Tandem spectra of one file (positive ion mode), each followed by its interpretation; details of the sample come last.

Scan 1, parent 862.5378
147.0769 166 C8H12NaO+
184.0722 230
623.4901 202
699.5140 222
721.5272 740
722.5195 299
808.4811 186 C45H72NNaO8P+ (C4H6 lost)
819.5091 178 C47H75NNaO7P+•
820.4991 275 C47H74NaO8P+•
862.5375 999 C49H78NNaO8P+ (precursor)
Annotation: Probably PE 44:10, C49H78NO8P, as [M+Na]+. This ion alone may not settle the call. Confidence 0.87. RT = 10.9 min

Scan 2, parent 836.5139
167.9791 60
184.0763 293 C12H10NO+
185.9917 67 C4H6NNaO4P+
373.2103 43
487.2193 57
651.5371 43
793.4822 59
832.6006 100
833.5889 101
836.5138 999 C47H76NNaO8P+ (precursor)
Annotation: Ion formula probably C47H76NNaO8P+. This ion alone may not settle the call. Confidence 0.52. RT = 12.3 min

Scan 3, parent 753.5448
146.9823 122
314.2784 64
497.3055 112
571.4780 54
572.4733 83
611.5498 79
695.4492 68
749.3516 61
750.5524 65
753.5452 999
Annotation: No formula scored well. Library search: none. RT = 12.9 min

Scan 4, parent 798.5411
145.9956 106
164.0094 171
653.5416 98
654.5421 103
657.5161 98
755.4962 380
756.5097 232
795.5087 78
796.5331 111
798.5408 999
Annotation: Ion formula probably C45H78NNaO7P+. This ion alone may not settle the call. RT = 13.3 min

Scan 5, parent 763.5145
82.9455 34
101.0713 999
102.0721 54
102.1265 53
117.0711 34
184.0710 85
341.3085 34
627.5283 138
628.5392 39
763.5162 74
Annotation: Low-mass fragments fit 102.1265 C6H16N+, 101.0713 C4H9N2O+. No formula scored well. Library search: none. RT = 13.5 min

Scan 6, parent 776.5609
97.0661 137
184.0705 250
385.2757 999 C28H35N+•
386.2841 142 C28H36N+
392.2938 414
495.7467 132
635.5498 176 C40H76O3P+ (C5H3NO4 lost)
774.5397 198
774.9551 130
776.5591 668 C45H79NO7P+ (precursor)
Annotation: Ion formula probably C45H79NO7P+. Confidence 0.78. RT = 13.7 min

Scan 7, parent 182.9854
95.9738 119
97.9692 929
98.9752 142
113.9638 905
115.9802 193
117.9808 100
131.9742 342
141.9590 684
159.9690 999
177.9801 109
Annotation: Likely inorganic or metal-containing ion. Confidence 0.80. RT = 15.0 min

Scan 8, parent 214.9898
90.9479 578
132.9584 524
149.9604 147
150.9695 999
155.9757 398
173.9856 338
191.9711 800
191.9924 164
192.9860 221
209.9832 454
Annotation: Likely inorganic or metal-containing ion. Confidence 0.80. RT = 15.0 min

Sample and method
Organism or sample type: Mus musculus
Instrument: maXis
Run details: health: autism spectrum disorder model
Project: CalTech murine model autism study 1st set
